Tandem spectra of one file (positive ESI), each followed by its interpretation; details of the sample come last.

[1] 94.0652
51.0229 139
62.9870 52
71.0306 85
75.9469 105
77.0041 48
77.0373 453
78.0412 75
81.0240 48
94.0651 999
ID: The ion is C6H8N+. Elutes at 0.6 min.

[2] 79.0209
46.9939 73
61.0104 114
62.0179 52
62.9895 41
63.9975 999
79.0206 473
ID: Likely Dimethyl sulfoxide, C[S+](C)[O-] (C2H6OS, [M+H]+). Elutes at 0.3 min.
Chance of each structure for C2H6OS [M+H]+: Dimethyl sulfoxide, C[S+](C)[O-] (78%); other (22%)
Peak assignments: 79.0206: precursor; 62.9895: CH3OS+ loss of CH4; 61.0104: C2H5S+ loss of H2O

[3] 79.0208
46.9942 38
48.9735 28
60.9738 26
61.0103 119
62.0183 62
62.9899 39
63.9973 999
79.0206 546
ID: Likely Dimethyl sulfoxide, C[S+](C)[O-] (C2H6OS, [M+H]+). Elutes at 0.3 min.
Chance of each structure for C2H6OS [M+H]+: Dimethyl sulfoxide, C[S+](C)[O-] (78%); other (22%)
Peak assignments: 79.0206: precursor; 61.0103: C2H5S+ loss of H2O

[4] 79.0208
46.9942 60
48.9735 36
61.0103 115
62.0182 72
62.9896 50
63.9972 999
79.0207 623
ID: Likely Dimethyl sulfoxide, C[S+](C)[O-] (C2H6OS, [M+H]+). Elutes at 0.5 min.
Chance of each structure for C2H6OS [M+H]+: Dimethyl sulfoxide, C[S+](C)[O-] (78%); other (22%)
Peak assignments: 79.0207: precursor; 62.9896: CH3OS+ loss of CH4; 61.0103: C2H5S+ loss of H2O; 46.9942: CH3S+ loss of CH4O

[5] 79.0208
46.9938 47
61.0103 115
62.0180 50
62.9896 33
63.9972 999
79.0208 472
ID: Likely Dimethyl sulfoxide, C[S+](C)[O-] (C2H6OS, [M+H]+). Elutes at 0.5 min.
Chance of each structure for C2H6OS [M+H]+: Dimethyl sulfoxide, C[S+](C)[O-] (78%); other (22%)
Peak assignments: 79.0208: precursor; 61.0103: C2H5S+ loss of H2O

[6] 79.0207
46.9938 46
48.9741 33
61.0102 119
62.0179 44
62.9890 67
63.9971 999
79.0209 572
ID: Likely Dimethyl sulfoxide, C[S+](C)[O-] (C2H6OS, [M+H]+). Elutes at 0.8 min.
Chance of each structure for C2H6OS [M+H]+: Dimethyl sulfoxide, C[S+](C)[O-] (78%); other (22%)
Peak assignments: 79.0209: precursor; 62.9890: CH3OS+ loss of CH4; 61.0102: C2H5S+ loss of H2O

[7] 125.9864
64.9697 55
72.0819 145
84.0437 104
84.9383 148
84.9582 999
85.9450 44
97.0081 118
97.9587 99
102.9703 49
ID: Likely inorganic or metal-containing ion. Elutes at 0.9 min.

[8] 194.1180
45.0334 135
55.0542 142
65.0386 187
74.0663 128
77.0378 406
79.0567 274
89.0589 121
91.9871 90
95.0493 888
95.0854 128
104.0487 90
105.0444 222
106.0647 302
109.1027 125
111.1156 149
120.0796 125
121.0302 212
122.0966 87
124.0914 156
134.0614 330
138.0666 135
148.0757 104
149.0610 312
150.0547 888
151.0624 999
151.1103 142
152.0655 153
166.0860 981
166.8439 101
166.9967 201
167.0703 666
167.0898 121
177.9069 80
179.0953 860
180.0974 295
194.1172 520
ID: C11H16NO2+; most likely C11H15NO2 as [M+H]+. No structure assigned. A better scan would help confirm this. Elutes at 0.4 min.
Chance of each structure for C11H15NO2 [M+H]+: Ethyl 4-(dimethylamino)benzoate, CCOC(=O)c1ccc(N(C)C)cc1 (32%); other (68%)
Peak assignments: 194.1172: precursor; 166.0860: C9H12NO2+ loss of C2H4; 151.0624: C8H9NO2+•; 150.0547: C8H8NO2+ loss of C3H8; 148.0757: C9H10NO+ loss of C2H6O; 122.0966: C8H12N+ loss of C3H4O2; 106.0647: C7H8N+ loss of C4H8O2; 104.0487: C7H6N+ loss of C4H10O2; 95.0854: C7H11+ loss of C4H5NO2; 95.0493: C6H7O+ loss of C5H9NO; 77.0378: C6H5+; 65.0386: C5H5+; 55.0542: C4H7+; 45.0334: C2H5O+

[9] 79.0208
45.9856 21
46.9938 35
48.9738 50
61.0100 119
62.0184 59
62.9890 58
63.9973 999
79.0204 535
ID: Likely Dimethyl sulfoxide, C[S+](C)[O-] (C2H6OS, [M+H]+). Elutes at 1.0 min.
Chance of each structure for C2H6OS [M+H]+: Dimethyl sulfoxide, C[S+](C)[O-] (78%); other (22%)
Peak assignments: 79.0204: precursor; 62.9890: CH3OS+ loss of CH4; 61.0100: C2H5S+ loss of H2O; 48.9738: HOS+ loss of C2H6

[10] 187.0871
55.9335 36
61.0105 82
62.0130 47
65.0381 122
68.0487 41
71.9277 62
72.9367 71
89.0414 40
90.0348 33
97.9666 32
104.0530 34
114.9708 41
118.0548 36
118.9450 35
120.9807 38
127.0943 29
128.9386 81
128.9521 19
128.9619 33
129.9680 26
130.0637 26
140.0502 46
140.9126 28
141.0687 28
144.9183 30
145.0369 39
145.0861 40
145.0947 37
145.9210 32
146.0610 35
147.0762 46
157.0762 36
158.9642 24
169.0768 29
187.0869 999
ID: Ion formula probably C11H11N2O+. A better scan would help confirm this. Elutes at 1.0 min.

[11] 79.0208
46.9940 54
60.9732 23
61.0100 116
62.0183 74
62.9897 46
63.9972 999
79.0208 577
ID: Likely Dimethyl sulfoxide, C[S+](C)[O-] (C2H6OS, [M+H]+). Elutes at 0.7 min.
Chance of each structure for C2H6OS [M+H]+: Dimethyl sulfoxide, C[S+](C)[O-] (78%); other (22%)
Peak assignments: 79.0208: precursor; 62.9897: CH3OS+ loss of CH4; 61.0100: C2H5S+ loss of H2O

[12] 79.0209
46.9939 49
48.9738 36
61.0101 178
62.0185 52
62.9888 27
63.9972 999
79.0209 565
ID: Likely Dimethyl sulfoxide, C[S+](C)[O-] (C2H6OS, [M+H]+). Elutes at 0.7 min.
Chance of each structure for C2H6OS [M+H]+: Dimethyl sulfoxide, C[S+](C)[O-] (78%); other (22%)
Peak assignments: 79.0209: precursor; 61.0101: C2H5S+ loss of H2O

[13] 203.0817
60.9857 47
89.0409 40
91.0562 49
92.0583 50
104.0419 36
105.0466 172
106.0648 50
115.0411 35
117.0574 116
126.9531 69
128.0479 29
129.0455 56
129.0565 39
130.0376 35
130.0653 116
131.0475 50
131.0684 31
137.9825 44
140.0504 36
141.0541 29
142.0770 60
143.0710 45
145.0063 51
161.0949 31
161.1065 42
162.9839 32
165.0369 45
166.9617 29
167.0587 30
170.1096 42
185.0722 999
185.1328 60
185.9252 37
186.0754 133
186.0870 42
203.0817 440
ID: The ion is C11H11N2O2+. Elutes at 0.5 min.

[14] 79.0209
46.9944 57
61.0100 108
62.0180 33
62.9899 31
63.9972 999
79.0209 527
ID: Likely Dimethyl sulfoxide, C[S+](C)[O-] (C2H6OS, [M+H]+). Elutes at 0.5 min.
Chance of each structure for C2H6OS [M+H]+: Dimethyl sulfoxide, C[S+](C)[O-] (78%); other (22%)
Peak assignments: 79.0209: precursor; 61.0100: C2H5S+ loss of H2O; 46.9944: CH3S+ loss of CH4O

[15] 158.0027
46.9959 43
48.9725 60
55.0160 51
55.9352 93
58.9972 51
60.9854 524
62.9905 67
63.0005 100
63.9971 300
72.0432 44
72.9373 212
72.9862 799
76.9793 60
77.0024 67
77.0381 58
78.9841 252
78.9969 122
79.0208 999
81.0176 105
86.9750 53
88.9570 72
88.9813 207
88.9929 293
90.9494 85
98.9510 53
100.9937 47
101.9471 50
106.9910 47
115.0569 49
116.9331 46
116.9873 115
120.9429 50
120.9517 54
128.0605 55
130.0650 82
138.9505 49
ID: Likely inorganic or metal-containing ion. A better scan would help confirm this. Elutes at 0.6 min.

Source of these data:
Species: Pseudomonas aeruginosa
MS platform: timsTOF Pro
Study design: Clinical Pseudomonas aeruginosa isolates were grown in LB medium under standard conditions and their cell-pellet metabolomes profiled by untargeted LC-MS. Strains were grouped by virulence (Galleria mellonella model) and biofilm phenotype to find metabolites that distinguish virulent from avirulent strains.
Medium: LB medium
Time: grown to OD600 about 2
Method: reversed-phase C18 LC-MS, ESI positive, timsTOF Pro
Strain: isolate ESP088
Extract: methanol
Material: bacterial cell pellet
Dataset: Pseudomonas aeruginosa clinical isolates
